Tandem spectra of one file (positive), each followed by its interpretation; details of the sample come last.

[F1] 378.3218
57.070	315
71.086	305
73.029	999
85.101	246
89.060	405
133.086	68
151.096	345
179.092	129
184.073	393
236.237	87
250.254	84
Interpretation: Low-mass fragments fit 133.086 C6H13O3+, 89.060 C4H9O2+, 85.101 C6H13+, 73.029 C3H5O2+, 71.086 C5H11+, 57.070 C4H9+. RT 6.5 min.

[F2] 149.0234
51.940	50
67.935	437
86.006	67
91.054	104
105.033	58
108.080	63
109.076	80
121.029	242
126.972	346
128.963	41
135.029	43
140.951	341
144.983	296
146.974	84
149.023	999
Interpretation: Tentative composition C8H5O3+. A better scan would help confirm this. RT 6.2 min.

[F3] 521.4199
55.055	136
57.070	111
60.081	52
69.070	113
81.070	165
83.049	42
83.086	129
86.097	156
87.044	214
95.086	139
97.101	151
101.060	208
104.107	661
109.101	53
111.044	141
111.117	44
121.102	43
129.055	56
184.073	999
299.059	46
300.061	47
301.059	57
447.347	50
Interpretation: Low-mass fragments fit 129.055 C6H9O3+, 111.044 C6H7O2+, 109.101 C8H13+, 104.107 C5H14NO+, 101.060 C5H9O2+, 97.101 C7H13+, 95.086 C7H11+, 87.044 C4H7O2+, 86.097 C5H12N+, 83.086 C6H11+, 81.070 C6H9+, 69.070 C5H9+, 60.081 C3H10N+, 57.070 C4H9+, 55.055 C4H7+. RT 6.6 min.

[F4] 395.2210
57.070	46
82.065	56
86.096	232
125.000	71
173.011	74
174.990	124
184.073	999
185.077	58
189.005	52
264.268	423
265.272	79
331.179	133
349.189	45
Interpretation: Low-mass fragments fit 86.096 C5H12N+, 82.065 C5H8N+. RT 6.6 min.

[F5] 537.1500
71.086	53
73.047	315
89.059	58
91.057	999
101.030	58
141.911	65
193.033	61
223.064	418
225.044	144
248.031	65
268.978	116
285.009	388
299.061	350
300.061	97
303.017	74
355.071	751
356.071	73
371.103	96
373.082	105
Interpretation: Reads as siloxane background ion. RT 6.6 min.

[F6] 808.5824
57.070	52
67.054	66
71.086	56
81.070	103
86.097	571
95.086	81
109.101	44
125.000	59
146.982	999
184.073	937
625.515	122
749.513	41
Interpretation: Tentative composition C44H84NNaO8P+. RT 6.2 min.
Assigned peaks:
- 57.070 C4H9+
- 67.054 C5H7+
- 71.086 C5H11+
- 81.070 C6H9+
- 86.097 C5H12N+
- 95.086 C7H11+
- 109.101 C8H13+
- 146.982 C2H5NaO4P+

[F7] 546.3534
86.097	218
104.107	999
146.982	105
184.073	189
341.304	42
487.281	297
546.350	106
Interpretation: C26H54NNaO7P+; most likely C26H54NO7P as [M+Na]+. No structure assigned. RT 6.3 min.
Assigned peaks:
- 86.097 C5H12N+
- 104.107 C5H14NO+
- 146.982 C2H5NaO4P+
- 341.304 C21H41O3+
- 487.281 C23H45NaO7P+ (C3H9N lost)
- 546.350 C26H54NNaO7P+ (precursor)

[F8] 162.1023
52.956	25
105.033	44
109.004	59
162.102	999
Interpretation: Tentative composition C9H12N3+. RT 6.7 min.

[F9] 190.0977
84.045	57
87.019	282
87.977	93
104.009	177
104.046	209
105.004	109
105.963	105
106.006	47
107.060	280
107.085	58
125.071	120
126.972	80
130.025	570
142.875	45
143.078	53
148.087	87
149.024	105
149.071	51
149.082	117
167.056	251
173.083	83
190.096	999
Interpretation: Tentative composition C10H12N3O+. The call may need more than this one scan. RT 6.6 min.

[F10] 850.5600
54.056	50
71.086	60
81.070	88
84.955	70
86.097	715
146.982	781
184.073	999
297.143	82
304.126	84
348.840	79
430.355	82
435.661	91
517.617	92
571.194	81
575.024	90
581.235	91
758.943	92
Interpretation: Low-mass fragments fit 86.097 C5H12N+, 81.070 C6H9+, 71.086 C5H11+. RT 6.4 min.

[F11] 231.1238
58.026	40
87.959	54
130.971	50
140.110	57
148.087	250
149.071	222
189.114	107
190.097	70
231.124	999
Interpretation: C12H15N4O+; most likely C12H14N4O as [M+H]+. No structure assigned. RT 6.7 min.
Assigned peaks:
- 148.087 C8H10N3+ (C4H5NO lost)
- 149.071 C8H9N2O+ (C4H6N2 lost)
- 189.114 C10H13N4+ (C2H2O lost)
- 190.097 C10H12N3O+ (C2H3N lost)
- 231.124 C12H15N4O+ (precursor)

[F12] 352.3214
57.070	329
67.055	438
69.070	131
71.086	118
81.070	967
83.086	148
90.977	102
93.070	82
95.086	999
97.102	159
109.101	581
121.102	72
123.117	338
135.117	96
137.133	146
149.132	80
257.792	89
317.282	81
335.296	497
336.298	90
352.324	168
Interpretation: Tentatively the lipid FA 22:3 (C22H38O2, [M+NH4]+). RT 6.2 min.
Assigned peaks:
- 57.070 C4H9+
- 67.055 C5H7+
- 69.070 C5H9+
- 71.086 C5H11+
- 81.070 C6H9+
- 83.086 C6H11+
- 93.070 C7H9+
- 95.086 C7H11+
- 97.102 C7H13+
- 109.101 C8H13+
- 121.102 C9H13+
- 123.117 C9H15+
- 135.117 C10H15+
- 137.133 C10H17+
- 149.132 C11H17+
- 335.296 C22H39O2+ (NH3 lost)
- 352.324 C22H42NO2+ (precursor)

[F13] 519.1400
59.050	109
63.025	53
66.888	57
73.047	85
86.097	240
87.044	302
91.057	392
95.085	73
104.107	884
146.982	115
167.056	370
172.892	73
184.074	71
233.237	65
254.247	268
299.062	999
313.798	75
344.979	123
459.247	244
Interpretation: Low-mass fragments fit 104.107 C5H14NO+, 95.085 C7H11+, 87.044 C4H7O2+, 86.097 C5H12N+, 59.050 C3H7O+. RT 6.6 min.

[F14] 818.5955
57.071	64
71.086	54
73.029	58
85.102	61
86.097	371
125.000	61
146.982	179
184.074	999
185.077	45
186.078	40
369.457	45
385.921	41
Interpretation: Low-mass fragments fit 86.097 C5H12N+, 85.102 C6H13+, 73.029 C3H5O2+, 71.086 C5H11+, 57.071 C4H9+. RT 6.2 min.

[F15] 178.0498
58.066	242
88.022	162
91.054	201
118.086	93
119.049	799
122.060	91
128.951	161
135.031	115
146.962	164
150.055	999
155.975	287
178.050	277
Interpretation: Tentative composition C9H8NO3+. RT 6.3 min.
Assigned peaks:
- 91.054 C7H7+ (C2HNO3 lost)
- 119.049 C8H7O+ (CHNO2 lost)
- 122.060 C7H8NO+ (C2O2 lost)
- 135.031 C7H5NO2+•
- 150.055 C8H8NO2+ (CO lost)
- 178.050 C9H8NO3+ (precursor)

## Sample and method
Organism or sample type: Homo sapiens
Mass spectrometer: Q Exactive
Preparation in this study: DDA LC-MS/MS on Q Exactive; plasma (NIST SRM 1950) alone or spiked with PEG or swab extract.
Sample: material: plasma (NIST SRM 1950); method: DDA, Q Exactive; treatment: spiked with polyethylene glycol
Project: KendrickMassFilter EvaluationDataset PUBLIC
